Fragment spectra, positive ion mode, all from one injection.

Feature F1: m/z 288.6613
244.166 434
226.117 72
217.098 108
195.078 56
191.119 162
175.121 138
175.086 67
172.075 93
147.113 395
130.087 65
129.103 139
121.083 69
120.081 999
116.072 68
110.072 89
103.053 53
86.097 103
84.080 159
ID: Low-mass fragments fit 86.097 C5H12N+, 84.080 C5H10N+. Often a marker: 84.080 (lysine or pipecolate immonium); isomers are possible. Observed at 2.6 min.

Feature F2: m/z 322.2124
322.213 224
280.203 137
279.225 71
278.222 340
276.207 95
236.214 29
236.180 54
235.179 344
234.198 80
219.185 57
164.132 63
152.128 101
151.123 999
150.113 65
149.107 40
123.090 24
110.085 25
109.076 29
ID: Losses from the precursor: C2H2O to 280.203, CO2 to 278.222. Formula candidates: C17H28N3O3+ (74% of fragment height). The first would be C17H27N3O3 as [M+H]+. Under C17H28N3O3+: peaks explained: 278.222 C16H28N3O+, 276.207 C16H26N3O+, 235.179 C14H23N2O+, 219.185 C14H23N2+, 151.123 C9H15N2+, 150.113 C6H16NO3+, 149.107 C9H13N2+. Observed at 2.9 min.

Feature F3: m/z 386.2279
386.229 420 C18H32N3O6+ (precursor)
341.226 114
340.224 422 C17H30N3O4+ loss of CH2O2
225.098 75
195.142 62
175.124 66
162.055 150 C9H8NO2+
156.076 418 C6H10N3O2+
146.061 62
129.101 64
114.054 82 C5H8NO2+
112.086 76 C5H10N3+
111.074 108
110.071 999 C5H8N3+
95.059 154
93.044 83 C5H5N2+
84.081 61 C5H10N+
83.061 151
ID: Tentative composition C18H32N3O6+. Likely class: Carboxylic acids and derivatives. A better scan would help confirm this. (p = 0.87). Observed at 2.9 min.

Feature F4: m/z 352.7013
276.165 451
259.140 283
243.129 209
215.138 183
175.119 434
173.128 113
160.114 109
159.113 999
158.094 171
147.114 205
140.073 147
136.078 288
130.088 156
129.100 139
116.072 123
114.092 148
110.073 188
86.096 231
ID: Low-mass fragments fit 114.092 C6H12NO+, 86.096 C5H12N+. Often a marker: 86.096 (leucine or isoleucine immonium); isomers are possible. Observed at 2.9 min.

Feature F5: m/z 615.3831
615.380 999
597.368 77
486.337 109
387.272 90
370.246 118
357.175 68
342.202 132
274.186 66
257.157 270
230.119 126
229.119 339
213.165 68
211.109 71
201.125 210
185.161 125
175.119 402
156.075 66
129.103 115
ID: Unassigned. Observed at 3.0 min.

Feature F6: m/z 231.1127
219.160 62
168.080 210 C12H10N+ loss of CH5NO2
167.069 224
159.099 90
158.095 497 C11H12N+ loss of C2H3NO2
157.088 130 C11H11N+•
156.079 293
155.052 72
154.064 100 C11H8N+ loss of C2H7NO2
144.077 268
143.073 999 C10H9N+•
131.087 78
131.063 97
130.067 338
118.069 101
115.055 63 C9H7+ loss of C4H8N2O2
91.053 84
84.081 86 C5H10N+ loss of C8H5NO2
ID: [M+H]+ of C13H14N2O2; a weak lead is Tetrahydroharman-3-carboxylic acid, CC1NC(C(=O)O)Cc2c1[nH]c1ccccc21 or something close to it. A better scan would help confirm this. (p = 0.63). Observed at 3.0 min.
Possible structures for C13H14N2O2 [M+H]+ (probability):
  Tetrahydroharman-3-carboxylic acid, CC1NC(C(=O)O)Cc2c1[nH]c1ccccc21 0.44
  CC1c2c([nH]c3ccccc23)CNC1C(=O)O 0.05
  CC1NCC(C(=O)O)c2c1[nH]c1ccccc21 0.04
  something else 0.47

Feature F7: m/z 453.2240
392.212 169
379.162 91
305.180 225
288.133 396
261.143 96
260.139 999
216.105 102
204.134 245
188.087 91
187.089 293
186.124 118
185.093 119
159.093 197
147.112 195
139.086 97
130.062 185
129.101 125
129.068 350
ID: Low-mass fragments fit 147.112 C6H15N2O2+. Observed at 3.0 min.

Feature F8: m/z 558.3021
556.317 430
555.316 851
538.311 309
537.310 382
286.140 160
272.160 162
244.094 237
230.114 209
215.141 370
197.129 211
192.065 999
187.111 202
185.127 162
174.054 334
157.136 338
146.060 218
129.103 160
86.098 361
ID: Low-mass fragments fit 129.103 C6H13N2O+. Observed at 3.2 min.

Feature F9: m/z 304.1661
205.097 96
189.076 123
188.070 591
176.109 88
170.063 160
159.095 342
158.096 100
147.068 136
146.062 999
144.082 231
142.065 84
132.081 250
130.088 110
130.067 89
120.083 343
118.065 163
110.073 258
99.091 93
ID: Low-mass fragments fit 158.096 C11H12N+, 142.065 C10H8N+, 132.081 C9H10N+, 118.065 C8H8N+, 99.091 C5H11N2+. Observed at 3.2 min.

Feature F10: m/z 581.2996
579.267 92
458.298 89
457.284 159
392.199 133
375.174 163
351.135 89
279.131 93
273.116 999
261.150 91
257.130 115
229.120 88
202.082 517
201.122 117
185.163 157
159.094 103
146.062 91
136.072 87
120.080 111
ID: Low-mass fragments fit 120.080 C8H10N+. Observed at 3.2 min.

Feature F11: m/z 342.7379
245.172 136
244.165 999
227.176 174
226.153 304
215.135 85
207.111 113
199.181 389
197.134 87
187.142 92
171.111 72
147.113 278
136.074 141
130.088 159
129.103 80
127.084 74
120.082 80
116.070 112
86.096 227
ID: Low-mass fragments fit 116.070 C5H10NO2+, 86.096 C5H12N+. Often a marker: 86.096 (leucine or isoleucine immonium); isomers are possible. Observed at 3.3 min.

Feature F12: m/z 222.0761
185.057 48
163.057 160
162.057 999
149.043 45
148.037 130
146.086 53
145.055 81
145.034 44
144.045 537 C9H6NO+ loss of C2H6O3
134.059 574 C8H8NO+ loss of C3H4O3
133.053 79
132.956 43
119.038 44
117.055 50
116.050 375 C8H6N+ loss of C3H6O4
107.050 92 C7H7O+ loss of C4H5NO3
91.057 53
80.060 47
ID: Tentative composition C11H12NO4+. A better scan would help confirm this. (p = 0.78). Observed at 3.5 min.

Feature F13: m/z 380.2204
188.142 47
187.143 999 C9H19N2O2+ loss of C10H11NO3
167.113 57
167.080 44 C8H11N2O2+
166.078 46
152.110 54
149.104 63
143.117 71 C7H15N2O+
142.123 355 C8H16NO+
124.114 67
124.081 41
121.085 47
120.081 148 C8H10N+
119.049 44 C8H7O+
112.084 55
110.074 59
86.095 235 C5H12N+
84.080 65 C5H10N+
ID: [M+H]+ of C19H29N3O5; a weak lead is Thr-Ile-Phe, CCC(C)C(NC(=O)C(N)C(C)O)C(=O)NC(Cc1ccccc1)C(=O)O or something close to it. Likely class: Polypeptides. (p = 0.52). Observed at 3.6 min.
Possible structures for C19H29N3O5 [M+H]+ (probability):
  Thr-Ile-Phe, CCC(C)C(NC(=O)C(N)C(C)O)C(=O)NC(Cc1ccccc1)C(=O)O 0.07
  Ile-Thr-Phe, CCC(C)C(N)C(=O)NC(C(=O)NC(Cc1ccccc1)C(=O)O)C(C)O 0.05
  Leu-Thr-Phe, CC(C)CC(N)C(=O)NC(C(=O)NC(Cc1ccccc1)C(=O)O)C(C)O 0.04
  Thr-Leu-Phe, CC(C)CC(NC(=O)C(N)C(C)O)C(=O)NC(Cc1ccccc1)C(=O)O 0.04
  something else 0.80

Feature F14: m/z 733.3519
733.350 410 C33H49N8O11+ (precursor)
568.277 673
551.250 210
540.278 259
470.195 206
469.204 999
452.178 418
441.212 288
398.162 362
381.146 228
357.248 183
355.160 310
341.142 428
324.121 458
323.135 212
284.123 226 C12H18N3O5+
212.101 971
195.076 403 C9H11N2O3+
ID: Tentative composition C33H49N8O11+. (p = 0.70). Observed at 3.6 min.
Possible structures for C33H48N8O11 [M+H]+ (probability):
  CC(NC(=O)CNC(=O)C(CCC(=O)O)NC(=O)C1CCCN1C(=O)C(N)CC(N)=O)C(=O)NC(C(=O)NC(Cc1ccccc1)C(=O)O)C(C)C (in silico) 0.10
  something else 0.90

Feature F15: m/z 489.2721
263.137 343
243.134 205 C11H19N2O4+
231.135 356 C10H19N2O4+
215.138 200 C10H19N2O3+
200.148 162
199.144 999 C10H19N2O2+
197.129 116 C10H17N2O2+
187.143 243 C9H19N2O2+
183.147 201
175.121 164
171.152 191
169.136 127
136.075 258 C8H10NO+
129.102 117 C6H13N2O+
120.082 268
118.049 192 C4H8NO3+
116.071 258 C5H10NO2+
98.097 144 C6H12N+
ID: Likely formula C25H36N4O6 ([M+H]+, ion C25H37N4O6+). A better scan would help confirm this. (p = 0.86). Observed at 3.6 min.

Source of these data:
Organism or sample type: Mus musculus
Mass spectrometer: maXis
Preparation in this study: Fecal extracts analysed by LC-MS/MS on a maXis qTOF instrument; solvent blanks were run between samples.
Treatment: antibiotics (ampicillin, vancomycin, neomycin, metronidazole) and bile acid gavage
Material: feces
Time: before antibiotics
Method: maXis qTOF, LC-MS/MS
Project: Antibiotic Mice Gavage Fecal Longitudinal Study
